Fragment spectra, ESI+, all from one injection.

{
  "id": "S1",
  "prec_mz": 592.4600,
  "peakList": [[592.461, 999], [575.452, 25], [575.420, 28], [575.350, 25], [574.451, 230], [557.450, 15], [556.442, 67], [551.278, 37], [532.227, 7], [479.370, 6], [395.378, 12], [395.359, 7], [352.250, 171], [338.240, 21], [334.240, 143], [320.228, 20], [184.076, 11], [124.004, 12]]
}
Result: [M+H]+ of C32H65NO6S; a weak lead is CC(C)CCCCCCCCCCCC(O)C(CS(=O)(=O)O)NC(=O)C(O)CCCCCCCCCCC(C)C or something close to it. Class: Fatty Acyls. (p = 0.52). RT = 249 s.
Chance of each structure for C32H65NO6S [M+H]+: CC(C)CCCCCCCCCCCC(O)C(CS(=O)(=O)O)NC(=O)C(O)CCCCCCCCCCC(C)C (40%); CCCCCCCCCCCCCCC(O)C(CS(=O)(=O)O)NC(=O)C(O)CCCCCCCCCCCCC (10%); not listed (50%)
Peaks: 592.461: C32H66NO6S+ precursor; 574.451: C32H64NO5S+ (H2O lost); 556.442: C32H62NO4S+ (2 H2O lost); 352.250: C17H38NO4S+; 334.240: C17H36NO3S+

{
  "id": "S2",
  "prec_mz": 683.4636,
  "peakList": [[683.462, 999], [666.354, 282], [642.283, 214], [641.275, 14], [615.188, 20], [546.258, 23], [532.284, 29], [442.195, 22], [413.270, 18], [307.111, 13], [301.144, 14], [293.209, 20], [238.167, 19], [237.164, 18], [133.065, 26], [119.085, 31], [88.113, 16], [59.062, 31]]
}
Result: Fragments with one fitting formula: 119.085 C9H11+, 88.113 C5H14N+. RT = 260 s

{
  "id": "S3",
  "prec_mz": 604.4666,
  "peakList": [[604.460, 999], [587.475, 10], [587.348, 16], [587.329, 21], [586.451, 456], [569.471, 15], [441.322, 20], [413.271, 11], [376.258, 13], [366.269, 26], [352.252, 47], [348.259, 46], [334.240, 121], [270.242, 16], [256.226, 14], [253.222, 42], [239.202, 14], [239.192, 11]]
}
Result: C33H66NO6S+; most likely C33H65NO6S as [M+H]+. No structure assigned. Class: Fatty Acyls. (p = 0.80). RT = 267 s.
Chance of each structure for C33H65NO6S [M+H]+: CCCCCCCCC=CCCCCC(O)C(=O)NC(CS(=O)(=O)O)C(O)CCCCCCCCCCCCCC (12%); not listed (88%)
Peaks: 604.460: C33H66NO6S+ precursor; 586.451: C33H64NO5S+ (H2O lost); 441.322: C25H45O6+; 366.269: C18H40NO4S+; 352.252: C17H38NO4S+; 348.259: C18H38NO3S+; 334.240: C17H36NO3S+

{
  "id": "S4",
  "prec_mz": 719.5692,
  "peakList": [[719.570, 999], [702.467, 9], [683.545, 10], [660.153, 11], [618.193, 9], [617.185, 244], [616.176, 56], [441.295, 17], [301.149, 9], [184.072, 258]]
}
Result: Best ion formula, uncertain: C39H80N2O7P+. RT = 319 s

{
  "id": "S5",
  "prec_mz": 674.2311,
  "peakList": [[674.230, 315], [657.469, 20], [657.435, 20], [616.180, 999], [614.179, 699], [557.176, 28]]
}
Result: Candidate ion formulas, none certain: C33H40NO12S+ 0.08. RT = 322 s

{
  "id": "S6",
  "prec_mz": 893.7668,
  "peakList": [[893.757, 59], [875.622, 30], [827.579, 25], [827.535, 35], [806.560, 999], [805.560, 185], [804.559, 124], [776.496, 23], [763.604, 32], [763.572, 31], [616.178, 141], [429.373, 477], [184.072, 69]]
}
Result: Best ion formula, uncertain: C58H101O6+. Another ion of the same compound would help confirm this. Much of the strong signal is not assigned to this ion. RT = 333 s

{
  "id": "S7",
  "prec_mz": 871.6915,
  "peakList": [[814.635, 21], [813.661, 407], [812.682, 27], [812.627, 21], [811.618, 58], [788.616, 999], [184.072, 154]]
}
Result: Best ion formula, uncertain: C49H96N2O8P+. RT = 439 s.
Peaks: 811.618: C47H88O8P+ (C2H8N2 lost); 788.616: C44H87NO8P+ (C5H9N lost); 184.072: C5H15NO4P+

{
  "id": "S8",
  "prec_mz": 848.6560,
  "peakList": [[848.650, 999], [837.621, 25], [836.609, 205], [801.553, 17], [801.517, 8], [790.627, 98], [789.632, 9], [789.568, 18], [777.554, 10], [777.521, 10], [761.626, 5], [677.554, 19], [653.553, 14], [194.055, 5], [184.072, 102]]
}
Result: Best ion formula, uncertain: C50H91NO7P+. RT = 447 s

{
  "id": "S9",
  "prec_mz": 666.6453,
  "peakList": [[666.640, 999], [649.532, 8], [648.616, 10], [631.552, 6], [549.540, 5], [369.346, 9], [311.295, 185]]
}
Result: Candidate ion formulas, none certain: C42H84NO4+ 0.35. RT = 450 s

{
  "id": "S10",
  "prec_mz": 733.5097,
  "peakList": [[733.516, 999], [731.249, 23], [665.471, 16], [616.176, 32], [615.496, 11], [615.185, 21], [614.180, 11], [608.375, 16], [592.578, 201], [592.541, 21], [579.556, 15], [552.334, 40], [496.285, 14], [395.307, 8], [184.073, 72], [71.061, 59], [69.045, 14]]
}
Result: Fragments with one fitting formula: 71.061 C3H7N2+, 69.045 C3H5N2+. RT = 460 s

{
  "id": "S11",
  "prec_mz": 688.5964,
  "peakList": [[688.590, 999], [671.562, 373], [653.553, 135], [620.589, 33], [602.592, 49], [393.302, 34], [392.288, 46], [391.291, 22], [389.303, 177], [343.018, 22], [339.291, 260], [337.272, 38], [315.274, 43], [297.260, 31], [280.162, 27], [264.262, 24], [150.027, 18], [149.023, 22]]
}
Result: Losses from the precursor: NH3 to 671.562, H2O + NH3 to 653.553, C3H2O3 to 602.592. RT = 484 s

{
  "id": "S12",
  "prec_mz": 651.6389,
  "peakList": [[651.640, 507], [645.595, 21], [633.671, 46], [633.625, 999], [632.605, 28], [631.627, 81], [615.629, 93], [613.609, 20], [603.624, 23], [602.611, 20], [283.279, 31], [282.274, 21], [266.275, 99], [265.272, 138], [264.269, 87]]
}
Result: Candidate ion formulas, none certain: C41H83N2O3+ 0.72. Top candidate: [M+H]+ of C41H82N2O3. Assuming C41H83N2O3+: peaks explained: 633.625 C41H81N2O2+, 264.269 C18H34N+. Losses from the precursor: H2O to 633.625. RT = 513 s

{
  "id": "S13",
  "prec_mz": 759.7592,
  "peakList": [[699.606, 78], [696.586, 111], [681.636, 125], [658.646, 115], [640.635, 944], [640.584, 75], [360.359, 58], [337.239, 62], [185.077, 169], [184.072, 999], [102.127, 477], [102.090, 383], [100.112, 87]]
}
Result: Fragments with one fitting formula: 102.127 C6H16N+, 100.112 C6H14N+. RT = 559 s

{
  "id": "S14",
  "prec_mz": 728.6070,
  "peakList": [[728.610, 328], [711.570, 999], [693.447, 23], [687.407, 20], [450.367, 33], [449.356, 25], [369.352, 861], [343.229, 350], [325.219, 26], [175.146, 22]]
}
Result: Best ion formula, uncertain: C49H78NO3+. Class: Steroids and steroid derivatives. (p = 0.89). RT = 561 s.
Peaks: 711.570: C49H75O3+ (NH3 lost); 369.352: C27H45+

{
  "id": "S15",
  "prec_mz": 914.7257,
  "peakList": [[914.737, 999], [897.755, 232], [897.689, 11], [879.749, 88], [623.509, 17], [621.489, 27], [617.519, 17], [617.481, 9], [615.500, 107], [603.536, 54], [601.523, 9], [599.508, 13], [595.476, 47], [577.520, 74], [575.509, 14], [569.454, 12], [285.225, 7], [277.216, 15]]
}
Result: Best ion formula, uncertain: C59H96NO6+. RT = 570 s

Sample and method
Organism: Mus musculus
This injection: time: 16 weeks of age; material: plasma; treatment: control diet; strain: C57BL/6
Data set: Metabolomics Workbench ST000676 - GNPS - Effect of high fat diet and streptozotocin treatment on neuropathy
